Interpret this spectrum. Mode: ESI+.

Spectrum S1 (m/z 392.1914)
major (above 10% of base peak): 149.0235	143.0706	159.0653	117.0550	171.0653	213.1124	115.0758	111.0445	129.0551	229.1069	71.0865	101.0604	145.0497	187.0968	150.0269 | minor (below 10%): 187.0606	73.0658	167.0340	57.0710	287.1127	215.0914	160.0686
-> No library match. No formula scored well. Small ions: 117.0550 C5H9O3+, 111.0445 C6H7O2+, 101.0604 C5H9O2+, 73.0658 C4H9O+, 71.0865 C5H11+, 57.0710 C4H9+. It comes off at 7.4 min.

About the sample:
Organism: Fusarium fujikuroi
Acquired on: Q Exactive
Treatment: unconditioned medium control
Medium: high-nitrogen ICI medium (60 mM NH4NO3)
Material: culture extract
Project: Fusarium
Keywords: Co-Culture 10% ICI 100% ICI
Accession: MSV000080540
